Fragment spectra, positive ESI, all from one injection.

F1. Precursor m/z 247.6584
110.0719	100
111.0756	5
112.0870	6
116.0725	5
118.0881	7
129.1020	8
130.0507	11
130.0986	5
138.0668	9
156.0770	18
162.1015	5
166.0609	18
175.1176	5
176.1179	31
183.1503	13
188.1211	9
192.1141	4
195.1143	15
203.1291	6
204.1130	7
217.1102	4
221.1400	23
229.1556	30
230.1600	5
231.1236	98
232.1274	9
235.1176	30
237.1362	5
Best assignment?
Formula: undetermined. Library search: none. Elutes at 1.1 min.

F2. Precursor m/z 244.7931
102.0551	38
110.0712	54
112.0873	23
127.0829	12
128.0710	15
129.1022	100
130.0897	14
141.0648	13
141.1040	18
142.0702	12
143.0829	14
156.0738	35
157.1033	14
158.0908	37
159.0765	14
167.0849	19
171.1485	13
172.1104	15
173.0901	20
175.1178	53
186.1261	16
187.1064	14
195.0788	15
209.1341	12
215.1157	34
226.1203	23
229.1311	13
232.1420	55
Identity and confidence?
Formula: undetermined. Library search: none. Elutes at 0.8 min.

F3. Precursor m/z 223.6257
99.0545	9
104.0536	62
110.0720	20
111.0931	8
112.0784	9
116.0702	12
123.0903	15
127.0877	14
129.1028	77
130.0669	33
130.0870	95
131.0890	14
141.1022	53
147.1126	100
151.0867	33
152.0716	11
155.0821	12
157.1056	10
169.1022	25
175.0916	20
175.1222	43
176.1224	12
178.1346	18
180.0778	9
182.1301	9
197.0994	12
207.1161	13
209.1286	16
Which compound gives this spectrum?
Formula: undetermined. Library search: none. Elutes at 1.1 min.

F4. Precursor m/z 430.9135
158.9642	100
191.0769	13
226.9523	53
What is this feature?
Probably not a sample metabolite as such: salt cluster ion, C6O6F9Na4+. (p = 0.95). Elutes at 0.9 min.

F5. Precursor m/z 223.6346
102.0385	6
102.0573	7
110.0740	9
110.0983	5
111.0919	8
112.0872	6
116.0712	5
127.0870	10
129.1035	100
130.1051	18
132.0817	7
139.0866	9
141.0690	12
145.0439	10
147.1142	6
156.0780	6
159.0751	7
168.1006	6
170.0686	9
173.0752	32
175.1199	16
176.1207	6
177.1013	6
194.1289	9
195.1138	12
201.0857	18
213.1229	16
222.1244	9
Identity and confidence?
Formula: undetermined. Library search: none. Elutes at 1.0 min.

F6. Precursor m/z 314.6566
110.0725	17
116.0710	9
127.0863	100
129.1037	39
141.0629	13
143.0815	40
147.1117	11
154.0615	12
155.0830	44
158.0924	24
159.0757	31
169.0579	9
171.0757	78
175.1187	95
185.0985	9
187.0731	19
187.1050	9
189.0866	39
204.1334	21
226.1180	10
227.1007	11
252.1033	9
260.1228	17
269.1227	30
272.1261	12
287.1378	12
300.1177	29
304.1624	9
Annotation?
Formula: undetermined. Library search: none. Elutes at 1.0 min.

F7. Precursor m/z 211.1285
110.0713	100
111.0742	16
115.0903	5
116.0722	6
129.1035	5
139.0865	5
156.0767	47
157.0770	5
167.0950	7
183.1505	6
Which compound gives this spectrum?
Small ions: 110.0713 C5H8N3+. Often a marker: 110.0713 (histidine immonium); isomers are possible. Formula: undetermined. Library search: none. Elutes at 0.9 min.

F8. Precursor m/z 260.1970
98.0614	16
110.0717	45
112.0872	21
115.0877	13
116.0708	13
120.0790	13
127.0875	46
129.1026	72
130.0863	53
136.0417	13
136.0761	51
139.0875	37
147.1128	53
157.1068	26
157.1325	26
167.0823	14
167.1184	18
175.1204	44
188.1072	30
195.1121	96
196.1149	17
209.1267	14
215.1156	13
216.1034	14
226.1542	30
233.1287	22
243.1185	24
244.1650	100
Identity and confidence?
C12H26N3O3+; most likely C12H25N3O3 as [M+H]+. No structure assigned. A better scan would help confirm this. (p = 0.75). Elutes at 1.3 min.
Fragment ions: m/z 244.1650 C11H22N3O3+; m/z 226.1542 C11H20N3O2+; m/z 167.1184 C9H15N2O+; m/z 147.1128 C6H15N2O2+; m/z 139.0875 C7H11N2O+; m/z 136.0761 C8H10NO+; m/z 130.0863 C6H12NO2+; m/z 129.1026 C6H13N2O+; m/z 127.0875 C6H11N2O+; m/z 116.0708 C5H10NO2+; m/z 112.0872 C5H10N3+; m/z 110.0717 C5H8N3+

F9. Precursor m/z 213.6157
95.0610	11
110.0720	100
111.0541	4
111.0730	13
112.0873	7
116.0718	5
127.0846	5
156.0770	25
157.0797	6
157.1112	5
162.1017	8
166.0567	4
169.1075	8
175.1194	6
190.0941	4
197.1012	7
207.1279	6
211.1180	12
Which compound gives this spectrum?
Formula: undetermined. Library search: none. Elutes at 0.8 min.

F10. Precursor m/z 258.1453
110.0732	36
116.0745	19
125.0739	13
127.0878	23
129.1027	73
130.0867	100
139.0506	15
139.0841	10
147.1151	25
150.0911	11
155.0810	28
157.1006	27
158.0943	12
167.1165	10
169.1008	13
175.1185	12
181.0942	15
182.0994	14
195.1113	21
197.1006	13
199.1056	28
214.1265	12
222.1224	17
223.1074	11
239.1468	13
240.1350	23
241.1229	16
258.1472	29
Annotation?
C11H20N3O4+; most likely C11H19N3O4 as [M+H]+. No structure assigned. A better scan would help confirm this. (p = 0.76). Elutes at 1.0 min.
Ranked candidates: PyroGlu-Lys, NCCCCC(NC(=O)C1CCC(=O)N1)C(=O)O as [M+H]+, p=0.08; H-Glu-Lys-OH, NCCCCC(NC(=O)C(N)CCC(=O)O)C(=O)O as [M+H-H2O]+, p=0.03; not listed, p=0.89
Fragment ions: m/z 258.1472 C11H20N3O4+ (precursor); m/z 240.1350 C11H18N3O3+; m/z 223.1074 C11H15N2O3+; m/z 155.0810 C7H11N2O2+; m/z 150.0911 C9H12NO+; m/z 139.0506 C6H7N2O2+; m/z 130.0867 C6H12NO2+; m/z 129.1027 C6H13N2O+

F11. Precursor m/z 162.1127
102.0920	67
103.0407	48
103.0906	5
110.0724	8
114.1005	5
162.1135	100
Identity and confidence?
Composition C7H16NO3+; not identified further. A better scan would help confirm this. (p = 0.98). Elutes at 0.9 min.
Fragment ions: m/z 162.1135 C7H16NO3+ (precursor); m/z 102.0920 C5H12NO+

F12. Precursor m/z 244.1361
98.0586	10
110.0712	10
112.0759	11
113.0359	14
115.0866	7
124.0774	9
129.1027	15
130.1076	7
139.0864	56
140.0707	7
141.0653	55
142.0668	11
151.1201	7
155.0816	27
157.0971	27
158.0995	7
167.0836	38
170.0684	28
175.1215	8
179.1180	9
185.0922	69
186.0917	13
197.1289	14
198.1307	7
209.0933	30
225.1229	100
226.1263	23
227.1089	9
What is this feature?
Small ions: 140.0707 C7H10NO2+, 115.0866 C5H11N2O+, 112.0759 C6H10NO+. Formula: undetermined. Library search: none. Elutes at 1.0 min.

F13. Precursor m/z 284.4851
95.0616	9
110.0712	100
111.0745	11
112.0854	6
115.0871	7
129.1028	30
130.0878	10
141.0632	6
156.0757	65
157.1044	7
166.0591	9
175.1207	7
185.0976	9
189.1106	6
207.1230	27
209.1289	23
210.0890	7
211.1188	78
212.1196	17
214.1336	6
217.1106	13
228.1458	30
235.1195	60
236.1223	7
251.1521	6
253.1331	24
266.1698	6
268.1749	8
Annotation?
Formula: undetermined. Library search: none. Elutes at 0.9 min.

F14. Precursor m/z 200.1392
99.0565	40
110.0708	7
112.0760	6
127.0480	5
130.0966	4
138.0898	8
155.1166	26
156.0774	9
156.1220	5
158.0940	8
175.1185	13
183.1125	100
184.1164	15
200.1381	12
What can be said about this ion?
Best ion formula, uncertain: C9H18N3O2+. A better scan would help confirm this. (p = 0.81). Elutes at 1.0 min.
Fragment ions: m/z 183.1125 C9H15N2O2+; m/z 156.0774 C6H10N3O2+; m/z 130.0966 C5H12N3O+; m/z 112.0760 C6H10NO+; m/z 110.0708 C5H8N3+

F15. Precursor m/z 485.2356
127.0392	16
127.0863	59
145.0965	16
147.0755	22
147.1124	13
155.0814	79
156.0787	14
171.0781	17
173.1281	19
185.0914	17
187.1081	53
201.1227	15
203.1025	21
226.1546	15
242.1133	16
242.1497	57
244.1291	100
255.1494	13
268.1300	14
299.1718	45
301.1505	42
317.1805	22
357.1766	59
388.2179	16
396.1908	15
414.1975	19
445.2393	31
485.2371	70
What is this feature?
Small ions: 155.0814 C7H11N2O2+, 147.1124 C6H15N2O2+, 127.0392 C6H7O3+. Formula: undetermined. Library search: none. Elutes at 1.2 min.

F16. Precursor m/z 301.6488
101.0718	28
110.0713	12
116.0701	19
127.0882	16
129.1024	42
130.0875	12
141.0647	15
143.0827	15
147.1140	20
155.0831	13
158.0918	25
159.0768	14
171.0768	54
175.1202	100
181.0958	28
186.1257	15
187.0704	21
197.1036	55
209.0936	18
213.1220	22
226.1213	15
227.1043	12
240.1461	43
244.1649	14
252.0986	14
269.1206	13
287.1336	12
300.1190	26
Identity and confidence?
Formula: undetermined. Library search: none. Elutes at 1.0 min.

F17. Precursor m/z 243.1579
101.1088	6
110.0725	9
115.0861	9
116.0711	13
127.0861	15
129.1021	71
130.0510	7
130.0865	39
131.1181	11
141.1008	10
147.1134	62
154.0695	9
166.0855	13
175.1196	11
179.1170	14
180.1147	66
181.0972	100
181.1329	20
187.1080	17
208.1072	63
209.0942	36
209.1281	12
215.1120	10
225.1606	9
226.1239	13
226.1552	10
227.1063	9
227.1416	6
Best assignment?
Formula: undetermined. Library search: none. Elutes at 1.2 min.

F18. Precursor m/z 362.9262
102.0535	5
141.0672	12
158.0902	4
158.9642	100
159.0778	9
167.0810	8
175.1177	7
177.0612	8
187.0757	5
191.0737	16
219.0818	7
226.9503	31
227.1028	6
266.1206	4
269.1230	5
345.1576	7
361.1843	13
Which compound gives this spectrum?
Probably not a sample metabolite as such: salt cluster ion, C5HO6F6Na4+. (p = 0.96). Elutes at 0.9 min.

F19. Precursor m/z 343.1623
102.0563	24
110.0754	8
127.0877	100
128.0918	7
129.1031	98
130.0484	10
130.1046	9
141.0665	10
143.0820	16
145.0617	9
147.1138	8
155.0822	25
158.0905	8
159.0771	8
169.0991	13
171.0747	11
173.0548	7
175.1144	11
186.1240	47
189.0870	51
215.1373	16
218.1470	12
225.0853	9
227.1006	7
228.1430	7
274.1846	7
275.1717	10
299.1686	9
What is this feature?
Small ions: 143.0820 C6H11N2O2+, 141.0665 C6H9N2O2+. Formula: undetermined. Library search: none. Elutes at 1.1 min.

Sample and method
Species: Cutibacterium acnes and Staphylococcus aureus
Instrument: maXis
Preparation in this study: XAD16 resin extracted with methanol, freeze-dried and resuspended; UPLC (Kinetex C18 50x2.1 mm) with maXis Q-TOF, ESI positive, MS/MS.
Sample metadata: method: C18 reversed phase, maXis Q-TOF, ESI positive; strain: KPA171202 and JE2; medium: BHI with XAD16; extract: methanol-water (4:1); material: culture XAD16 extract; setting: anaerobic; treatment: coculture
Study: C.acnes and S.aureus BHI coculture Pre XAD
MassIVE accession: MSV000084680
